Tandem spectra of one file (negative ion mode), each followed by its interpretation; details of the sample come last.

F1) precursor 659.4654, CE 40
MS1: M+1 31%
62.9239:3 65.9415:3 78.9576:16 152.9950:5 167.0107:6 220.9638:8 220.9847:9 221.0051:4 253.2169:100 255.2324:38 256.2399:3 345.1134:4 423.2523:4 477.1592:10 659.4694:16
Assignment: Likely formula C36H69O8P ([M-H]-, ion C36H68O8P-). It comes off at 8.2 min.
Ranked candidates for C36H69O8P [M-H]-: CCCCC=CCCCCCCCCCC(=O)OC(COC(=O)CCCCCCCCCCCCCCC)COP(=O)(O)OC 0.29; none of these 0.71
Peaks: 78.9576: O3P-; 152.9950: C3H6O5P-; 167.0107: C4H8O5P-; 220.9847: C6H6O7P-; 253.2169: C16H29O2-; 255.2324: C16H31O2-

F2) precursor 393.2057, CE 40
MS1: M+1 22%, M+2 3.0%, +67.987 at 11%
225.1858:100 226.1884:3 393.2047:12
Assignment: Likely formula C18H35O7P ([M-H]-, ion C18H34O7P-). It comes off at 8.2 min.
Ranked candidates for C18H35O7P [M-H]-: CCCCC=CCCCCCCCC(=O)OCC(O)COP(=O)(O)OC (in silico) 0.11; CCCCC=CCCCCCCCC(=O)OC(CO)COP(=O)(O)OC (in silico) 0.07; none of these 0.82
Peaks: 225.1858: C14H25O2-; 393.2047: C18H34O7P- precursor

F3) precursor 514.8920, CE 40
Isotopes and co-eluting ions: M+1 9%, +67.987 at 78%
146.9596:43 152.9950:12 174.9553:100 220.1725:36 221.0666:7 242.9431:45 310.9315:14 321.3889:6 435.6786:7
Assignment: Reads as inorganic or metal-containing ion. This scan alone may not settle the call. It comes off at 8.2 min.

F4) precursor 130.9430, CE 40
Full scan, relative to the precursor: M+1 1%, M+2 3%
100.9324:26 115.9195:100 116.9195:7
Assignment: Reads as inorganic or metal-containing ion. It comes off at 8.2 min.

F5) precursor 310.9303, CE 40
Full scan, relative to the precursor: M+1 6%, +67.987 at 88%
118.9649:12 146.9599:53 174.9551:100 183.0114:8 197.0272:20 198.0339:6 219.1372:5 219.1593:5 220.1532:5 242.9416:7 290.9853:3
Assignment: Reads as inorganic or metal-containing ion. It comes off at 8.2 min.

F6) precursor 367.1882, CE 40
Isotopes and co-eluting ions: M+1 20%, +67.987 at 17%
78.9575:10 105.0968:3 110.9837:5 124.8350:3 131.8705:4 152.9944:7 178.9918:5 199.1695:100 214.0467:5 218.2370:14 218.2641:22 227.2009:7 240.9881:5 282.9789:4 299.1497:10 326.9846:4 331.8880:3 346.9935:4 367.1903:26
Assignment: Likely formula C16H33O7P ([M-H]-, ion C16H32O7P-). Class: Glycerophospholipids. This scan alone may not settle the call. It comes off at 8.2 min.
Ranked candidates for C16H33O7P [M-H]-: CCCCCCCCCCCC(=O)OCC(O)COP(=O)(O)OC (in silico) 0.12; (2-methoxy-3-phosphonooxypropyl) dodecanoate, CCCCCCCCCCCC(=O)OCC(COP(=O)(O)O)OC 0.06; CCCCCCCCCCCC(=O)OC(CO)COP(=O)(O)OC (in silico) 0.04; none of these 0.78
Peaks: 78.9575: O3P-; 110.9837: CH4O4P-; 152.9944: C3H6O5P-; 199.1695: C12H23O2-; 227.2009: C14H27O2-; 367.1903: C16H32O7P- precursor

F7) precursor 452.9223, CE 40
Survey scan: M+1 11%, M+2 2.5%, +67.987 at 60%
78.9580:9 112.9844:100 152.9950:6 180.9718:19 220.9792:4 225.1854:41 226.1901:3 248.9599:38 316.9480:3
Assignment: Reads as salt cluster ion (C7H7O14Na6-). It comes off at 8.2 min.

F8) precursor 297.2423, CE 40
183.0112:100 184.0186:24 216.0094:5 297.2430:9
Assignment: Likely formula C18H34O3 ([M-H]-, ion C18H33O3-). The spectrum may be mixed. It comes off at 8.2 min.

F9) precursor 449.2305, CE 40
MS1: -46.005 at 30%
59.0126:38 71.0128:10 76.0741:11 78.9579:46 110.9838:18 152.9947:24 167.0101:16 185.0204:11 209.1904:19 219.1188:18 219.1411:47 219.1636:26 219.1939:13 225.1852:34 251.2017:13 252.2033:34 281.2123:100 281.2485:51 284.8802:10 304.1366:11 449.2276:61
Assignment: Ion formula probably C21H38O8P-. This ion alone may not settle the call. It comes off at 8.2 min.
Peaks: 59.0126: C2H3O2-; 71.0128: C3H3O2-; 78.9579: O3P-; 110.9838: CH4O4P-; 152.9947: C3H6O5P-; 167.0101: C4H8O5P-; 185.0204: C4H10O6P-; 209.1904: C14H25O-; 219.1939: C12H27O3-; 225.1852: C14H25O2-; 281.2485: C18H33O2-; 449.2276: C21H38O8P- precursor

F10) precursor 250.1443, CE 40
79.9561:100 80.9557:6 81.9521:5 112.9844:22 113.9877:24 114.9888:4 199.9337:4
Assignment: Reads as inorganic or metal-containing ion. The spectrum may be mixed. It comes off at 8.1 min.

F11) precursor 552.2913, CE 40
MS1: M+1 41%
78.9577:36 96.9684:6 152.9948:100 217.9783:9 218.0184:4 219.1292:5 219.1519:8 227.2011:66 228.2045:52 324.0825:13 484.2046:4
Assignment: Likely the lipid PS 19:0 (C25H48NO10P, [M-H]-). It comes off at 8.2 min.
Peaks: 78.9577: O3P-; 96.9684: H2O4P-; 152.9948: C3H6O5P-; 227.2011: C14H27O2-; 324.0825: C11H19NO8P-

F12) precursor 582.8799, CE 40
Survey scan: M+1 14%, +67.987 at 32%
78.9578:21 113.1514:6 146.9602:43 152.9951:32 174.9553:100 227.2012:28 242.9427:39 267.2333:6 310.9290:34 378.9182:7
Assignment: Reads as inorganic or metal-containing ion. It comes off at 8.2 min.

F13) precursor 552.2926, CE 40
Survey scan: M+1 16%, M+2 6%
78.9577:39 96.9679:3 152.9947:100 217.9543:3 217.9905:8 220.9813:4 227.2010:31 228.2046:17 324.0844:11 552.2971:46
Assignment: Likely the lipid PS 19:0 (C25H48NO10P, [M-H]-). It comes off at 8.2 min.
Peaks: 78.9577: O3P-; 152.9947: C3H6O5P-; 227.2010: C14H27O2-; 324.0844: C11H19NO8P-; 552.2971: C25H47NO10P- precursor

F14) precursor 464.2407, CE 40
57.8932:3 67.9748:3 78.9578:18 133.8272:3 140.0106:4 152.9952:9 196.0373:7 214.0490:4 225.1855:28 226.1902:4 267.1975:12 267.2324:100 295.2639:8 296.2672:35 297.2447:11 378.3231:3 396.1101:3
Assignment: [M-H]- of C21H40NO8P; a weak lead is CCCCC=CCCCCCCCC(=O)OCC(O)COP(=O)(O)OCCNC(C)=O or something close to it. Class: Glycerophospholipids. The spectrum may be mixed. It comes off at 8.2 min.
Ranked candidates for C21H40NO8P [M-H]-: CCCCC=CCCCCCCCC(=O)OCC(O)COP(=O)(O)OCCNC(C)=O 0.21; CCCCC=CCCCCCCCC(=O)NCCOP(=O)(O)OCC(O)COC(C)=O 0.03; none of these 0.76
Peaks: 78.9578: O3P-; 140.0106: C2H7NO4P-; 152.9952: C3H6O5P-; 196.0373: C5H11NO5P-; 214.0490: C12H8NO3-; 225.1855: C14H25O2-; 267.1975: C19H25N-•; 267.2324: C17H31O2-; 295.2639: C19H35O2-

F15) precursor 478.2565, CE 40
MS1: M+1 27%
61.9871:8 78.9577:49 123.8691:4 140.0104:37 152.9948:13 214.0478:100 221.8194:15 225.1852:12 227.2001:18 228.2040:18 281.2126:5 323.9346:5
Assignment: Ion formula probably C22H41NO8P-. This ion alone may not settle the call. It comes off at 8.2 min.
Peaks: 78.9577: O3P-; 140.0104: C2H7NO4P-; 152.9948: C3H6O5P-; 214.0478: C5H13NO6P-; 225.1852: C14H25O2-; 227.2001: C14H27O2-

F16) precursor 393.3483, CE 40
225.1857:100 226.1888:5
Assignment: Candidate ion formulas, none certain: C24H45N2O2-, score 0.41. The spectrum may be mixed. It comes off at 8.2 min.

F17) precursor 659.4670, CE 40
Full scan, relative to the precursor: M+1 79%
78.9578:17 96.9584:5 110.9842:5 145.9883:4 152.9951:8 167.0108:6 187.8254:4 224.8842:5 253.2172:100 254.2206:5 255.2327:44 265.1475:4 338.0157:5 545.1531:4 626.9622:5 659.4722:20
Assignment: Likely formula C36H69O8P ([M-H]-, ion C36H68O8P-). Class: Glycerophospholipids. It comes off at 8.2 min.
Ranked candidates for C36H69O8P [M-H]-: CCCCC=CCCCCCCCCCC(=O)OC(COC(=O)CCCCCCCCCCCCCCC)COP(=O)(O)OC 0.29; none of these 0.71
Peaks: 78.9578: O3P-; 110.9842: CH4O4P-; 152.9951: C3H6O5P-; 167.0108: C4H8O5P-; 253.2172: C16H29O2-; 255.2327: C16H31O2-

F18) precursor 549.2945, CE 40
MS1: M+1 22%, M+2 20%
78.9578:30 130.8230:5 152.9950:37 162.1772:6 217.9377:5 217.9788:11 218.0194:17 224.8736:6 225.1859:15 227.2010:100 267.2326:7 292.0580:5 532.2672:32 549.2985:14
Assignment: Losses from the precursor: NH3 to 532.2672, C12H20O10 to 225.1859. Candidate ion formulas, none certain: C24H47N4O6P2-, score 0.35. It comes off at 8.2 min.

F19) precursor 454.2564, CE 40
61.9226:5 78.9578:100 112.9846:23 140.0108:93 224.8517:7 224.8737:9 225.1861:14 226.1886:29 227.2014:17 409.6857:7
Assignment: Ion formula probably C20H41NO8P-. This ion alone may not settle the call. The spectrum may be mixed. It comes off at 8.2 min.
Peaks: 78.9578: O3P-; 140.0108: C2H7NO4P-; 227.2014: C14H27O2-

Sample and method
Organism: Edwardsiella tarda
Instrument: Agilent 6470A
Sample: strain: ATCC 15947; material: Bacterial cells; treatment: control (no arginine); time: 5 h; medium: M9 minimal medium; chromatography: Normal phase; Agilent ZORBAX Eclipse Plus C18 (100 x 2.1 mm, 3.5 µm)
Dataset: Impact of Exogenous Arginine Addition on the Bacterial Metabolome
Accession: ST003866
